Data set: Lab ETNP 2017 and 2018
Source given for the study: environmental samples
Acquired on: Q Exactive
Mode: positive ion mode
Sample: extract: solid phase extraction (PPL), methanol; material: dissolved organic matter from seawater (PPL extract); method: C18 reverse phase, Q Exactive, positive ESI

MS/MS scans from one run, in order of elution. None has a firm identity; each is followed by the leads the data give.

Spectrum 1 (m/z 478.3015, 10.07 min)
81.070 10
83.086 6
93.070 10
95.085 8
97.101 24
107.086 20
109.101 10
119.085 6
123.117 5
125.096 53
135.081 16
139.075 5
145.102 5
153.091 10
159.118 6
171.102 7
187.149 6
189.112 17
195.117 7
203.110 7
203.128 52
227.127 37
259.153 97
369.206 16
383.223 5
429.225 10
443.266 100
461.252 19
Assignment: Tentative composition C23H44NO9+.
Assigned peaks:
  81.070 C6H9+
  83.086 C6H11+
  93.070 C7H9+
  95.085 C7H11+
  97.101 C7H13+
  107.086 C8H11+
  109.101 C8H13+
  119.085 C9H11+
  123.117 C9H15+
  125.096 C8H13O+
  135.081 C9H11O+
  139.075 C8H11O2+
  145.102 C11H13+
  153.091 C9H13O2+
  159.118 C12H15+
  171.102 C9H15O3+
  189.112 C9H17O4+
  195.117 C15H15+
  203.128 C10H19O4+
  227.127 C12H19O4+
  259.153 C13H23O5+
  443.266 C23H39O8+ (loss of H2O + NH3)

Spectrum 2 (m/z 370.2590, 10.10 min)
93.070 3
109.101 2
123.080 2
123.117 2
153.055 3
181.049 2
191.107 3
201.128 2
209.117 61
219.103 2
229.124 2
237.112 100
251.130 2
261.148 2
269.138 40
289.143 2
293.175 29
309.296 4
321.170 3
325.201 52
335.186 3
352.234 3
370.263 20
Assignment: Tentative composition C20H36NO5+. (p = 0.58).
Assigned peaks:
  209.117 C12H17O3+
  269.138 C14H21O5+
  293.175 C17H25O4+ (loss of C3H11NO)
  325.201 C18H29O5+ (loss of C2H7N)
  370.263 precursor

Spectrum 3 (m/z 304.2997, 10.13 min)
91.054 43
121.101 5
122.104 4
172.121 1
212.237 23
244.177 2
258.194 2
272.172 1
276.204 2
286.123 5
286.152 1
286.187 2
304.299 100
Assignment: Composition C21H38N+; not identified further. Likely class: Benzene and substituted derivatives. This scan alone may not settle the call. (p = 0.97).
Assigned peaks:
  91.054 C7H7+
  121.101 C9H13+
  212.237 C14H30N+ (loss of C7H8)
  304.299 precursor

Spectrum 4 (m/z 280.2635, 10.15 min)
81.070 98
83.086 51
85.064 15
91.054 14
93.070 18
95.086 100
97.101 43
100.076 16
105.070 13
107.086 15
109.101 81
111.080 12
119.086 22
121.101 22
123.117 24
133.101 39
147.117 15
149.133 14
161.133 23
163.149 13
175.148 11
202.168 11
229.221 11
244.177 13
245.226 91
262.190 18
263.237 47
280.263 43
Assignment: Likely the lipid FA 18:2 amide (C18H33NO, [M+H]+). (p = 0.76).
Assigned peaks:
  81.070 C6H9+
  83.086 C6H11+
  85.064 C5H9O+
  91.054 C7H7+
  93.070 C7H9+
  95.086 C7H11+
  97.101 C7H13+
  100.076 C5H10NO+
  105.070 C8H9+
  107.086 C8H11+
  109.101 C8H13+
  111.080 C7H11O+
  119.086 C9H11+
  121.101 C9H13+
  123.117 C9H15+
  133.101 C10H13+
  147.117 C11H15+
  149.133 C11H17+
  163.149 C12H19+
  245.226 C18H29+ (loss of H2O + NH3)
  263.237 C18H31O+ (loss of NH3)
  280.263 precursor

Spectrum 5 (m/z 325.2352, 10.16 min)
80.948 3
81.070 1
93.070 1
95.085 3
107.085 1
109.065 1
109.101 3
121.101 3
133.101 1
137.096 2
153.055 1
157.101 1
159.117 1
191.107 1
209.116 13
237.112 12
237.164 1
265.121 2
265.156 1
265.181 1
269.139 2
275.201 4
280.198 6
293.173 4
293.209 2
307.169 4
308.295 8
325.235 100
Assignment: Tentative composition C17H34NaO4+. This ion alone may not settle the call.

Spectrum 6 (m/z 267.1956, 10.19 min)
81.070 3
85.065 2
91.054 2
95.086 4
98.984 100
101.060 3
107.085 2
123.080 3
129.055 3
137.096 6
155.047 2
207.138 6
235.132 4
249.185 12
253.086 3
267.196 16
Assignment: Composition C16H27O3+; not identified further. Some main peaks are unassigned, so the spectrum may be mixed.

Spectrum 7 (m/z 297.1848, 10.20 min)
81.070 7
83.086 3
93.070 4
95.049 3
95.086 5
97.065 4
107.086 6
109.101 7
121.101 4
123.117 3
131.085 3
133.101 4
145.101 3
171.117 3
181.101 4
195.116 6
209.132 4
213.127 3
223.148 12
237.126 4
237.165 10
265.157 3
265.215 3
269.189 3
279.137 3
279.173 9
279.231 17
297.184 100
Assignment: Composition C20H25O2+; not identified further. (p = 1.00).
Candidates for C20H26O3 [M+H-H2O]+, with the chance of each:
  4-Oxoretinoic acid, CC(C=CC1=C(C)C(=O)CCC1(C)C)=CC=CC(C)=CC(=O)O 16%
  none of these 84%
Assigned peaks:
  81.070 C6H9+
  83.086 C6H11+
  93.070 C7H9+
  95.049 C6H7O+
  95.086 C7H11+
  97.065 C6H9O+
  107.086 C8H11+
  109.101 C8H13+
  121.101 C9H13+
  123.117 C9H15+
  131.085 C10H11+
  133.101 C10H13+
  145.101 C11H13+
  171.117 C13H15+
  181.101 C14H13+
  195.116 C15H15+
  209.132 C16H17+ (loss of C4H8O2)
  213.127 C15H17O+ (loss of C5H8O)
  223.148 C17H19+ (loss of C3H6O2)
  237.126 C17H17O+ (loss of C3H8O)
  269.189 C19H25O+ (loss of CO)
  279.173 C20H23O+ (loss of H2O)
  297.184 precursor

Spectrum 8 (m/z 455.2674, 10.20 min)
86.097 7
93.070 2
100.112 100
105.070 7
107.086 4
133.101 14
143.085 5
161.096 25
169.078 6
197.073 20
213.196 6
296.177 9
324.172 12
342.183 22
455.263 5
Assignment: By mass alone: 133.101 C10H13+, 105.070 C8H9+, 100.112 C6H14N+, 86.097 C5H12N+.

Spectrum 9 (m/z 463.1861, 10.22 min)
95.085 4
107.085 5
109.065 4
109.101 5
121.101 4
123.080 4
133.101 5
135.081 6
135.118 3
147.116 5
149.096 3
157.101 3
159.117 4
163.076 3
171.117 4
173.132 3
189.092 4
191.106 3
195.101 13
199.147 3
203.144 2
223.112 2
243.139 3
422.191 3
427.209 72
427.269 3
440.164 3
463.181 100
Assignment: Neutral losses: HCl to 427.209. By mass alone: 171.117 C13H15+, 159.117 C12H15+, 147.116 C11H15+, 135.081 C9H11O+, 133.101 C10H13+, 121.101 C9H13+, 109.101 C8H13+, 107.085 C8H11+, 95.085 C7H11+.

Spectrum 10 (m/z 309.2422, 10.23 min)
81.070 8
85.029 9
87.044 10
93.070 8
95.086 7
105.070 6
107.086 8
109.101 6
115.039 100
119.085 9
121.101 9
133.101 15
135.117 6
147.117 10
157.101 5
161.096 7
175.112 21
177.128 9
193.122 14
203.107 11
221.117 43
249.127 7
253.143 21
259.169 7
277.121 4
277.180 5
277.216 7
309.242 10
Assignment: Tentative composition C19H33O3+. (p = 0.79).
Assigned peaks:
  81.070 C6H9+
  85.029 C4H5O2+
  87.044 C4H7O2+
  93.070 C7H9+
  95.086 C7H11+
  105.070 C8H9+
  107.086 C8H11+
  109.101 C8H13+
  115.039 C5H7O3+
  119.085 C9H11+
  121.101 C9H13+
  133.101 C10H13+
  135.117 C10H15+
  147.117 C11H15+
  157.101 C12H13+
  161.096 C11H13O+
  177.128 C12H17O+
  193.122 C12H17O2+
  277.216 C18H29O2+ (loss of CH4O)
  309.242 precursor

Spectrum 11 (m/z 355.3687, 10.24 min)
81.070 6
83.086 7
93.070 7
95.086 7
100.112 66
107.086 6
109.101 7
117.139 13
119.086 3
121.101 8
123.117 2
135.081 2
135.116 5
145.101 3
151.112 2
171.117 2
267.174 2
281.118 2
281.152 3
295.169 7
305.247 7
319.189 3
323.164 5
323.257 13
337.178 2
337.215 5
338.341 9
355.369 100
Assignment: [M+H]+ of C22H46N2O; a weak lead is N-(6-aminohexyl)hexadecanamide, CCCCCCCCCCCCCCCC(=O)NCCCCCCN or something close to it. (p = 0.52).
Candidates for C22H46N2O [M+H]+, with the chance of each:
  N-(6-aminohexyl)hexadecanamide, CCCCCCCCCCCCCCCC(=O)NCCCCCCN 23%
  none of these 77%
Assigned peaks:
  81.070 C6H9+
  83.086 C6H11+
  93.070 C7H9+
  95.086 C7H11+
  100.112 C6H14N+
  107.086 C8H11+
  109.101 C8H13+
  117.139 C6H17N2+
  119.086 C9H11+
  121.101 C9H13+
  135.116 C10H15+
  338.341 C22H44NO+ (loss of NH3)
  355.369 precursor

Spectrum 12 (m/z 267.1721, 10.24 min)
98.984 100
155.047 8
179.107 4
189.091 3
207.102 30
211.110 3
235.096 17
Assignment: [M+H]+ of C12H27O4P; best candidate, uncertain: Tributyl phosphate, CCCCOP(=O)(OCCCC)OCCCC. Likely class: Organic phosphoric acids and derivatives. (p = 0.63).
Candidates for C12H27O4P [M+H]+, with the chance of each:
  Tributyl phosphate, CCCCOP(=O)(OCCCC)OCCCC 63%
  Triisobutyl phosphate, CC(C)COP(=O)(OCC(C)C)OCC(C)C 8%
  none of these 29%
Assigned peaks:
  98.984 H4O4P+
  155.047 C4H12O4P+

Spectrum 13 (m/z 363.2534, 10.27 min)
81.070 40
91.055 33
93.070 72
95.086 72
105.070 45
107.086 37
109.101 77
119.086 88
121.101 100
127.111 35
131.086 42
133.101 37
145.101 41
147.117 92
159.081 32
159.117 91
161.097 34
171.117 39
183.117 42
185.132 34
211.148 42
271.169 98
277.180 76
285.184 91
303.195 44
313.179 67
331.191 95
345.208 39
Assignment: Ion C22H35O4+, likely [M+H]+ of C22H34O4; structure open. (p = 0.85).
Assigned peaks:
  81.070 C6H9+
  91.055 C7H7+
  93.070 C7H9+
  95.086 C7H11+
  105.070 C8H9+
  107.086 C8H11+
  109.101 C8H13+
  119.086 C9H11+
  121.101 C9H13+
  127.111 C8H15O+
  131.086 C10H11+
  133.101 C10H13+
  145.101 C11H13+
  147.117 C11H15+
  159.081 C11H11O+
  159.117 C12H15+
  161.097 C11H13O+
  171.117 C13H15+
  183.117 C14H15+
  185.132 C14H17+
  277.180 C17H25O3+ (loss of C5H10O)
  285.184 C19H25O2+ (loss of C3H10O2)
  303.195 C19H27O3+ (loss of C3H8O)

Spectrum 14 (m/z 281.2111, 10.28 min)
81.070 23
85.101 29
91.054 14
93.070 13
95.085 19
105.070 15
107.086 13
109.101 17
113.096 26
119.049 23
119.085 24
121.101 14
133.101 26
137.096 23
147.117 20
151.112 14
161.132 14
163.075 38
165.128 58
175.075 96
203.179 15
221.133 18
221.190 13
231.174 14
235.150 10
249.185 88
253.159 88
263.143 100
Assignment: Tentative composition C17H29O3+. (p = 0.81).
Assigned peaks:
  81.070 C6H9+
  85.101 C6H13+
  91.054 C7H7+
  93.070 C7H9+
  95.085 C7H11+
  105.070 C8H9+
  107.086 C8H11+
  109.101 C8H13+
  113.096 C7H13O+
  119.049 C8H7O+
  119.085 C9H11+
  121.101 C9H13+
  133.101 C10H13+
  137.096 C9H13O+
  147.117 C11H15+
  151.112 C10H15O+
  161.132 C12H17+
  165.128 C11H17O+
  203.179 C15H23+ (loss of C2H6O3)
  221.190 C15H25O+ (loss of C2H4O2)
  231.174 C16H23O+ (loss of CH6O2)
  249.185 C16H25O2+ (loss of CH4O)

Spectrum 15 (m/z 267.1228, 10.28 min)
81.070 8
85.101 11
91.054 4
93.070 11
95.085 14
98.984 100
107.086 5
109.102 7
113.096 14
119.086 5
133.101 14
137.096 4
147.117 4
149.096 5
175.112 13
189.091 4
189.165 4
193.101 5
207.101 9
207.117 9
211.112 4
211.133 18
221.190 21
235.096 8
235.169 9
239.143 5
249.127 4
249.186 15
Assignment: Composition C14H19O5+; not identified further. This scan alone may not settle the call.
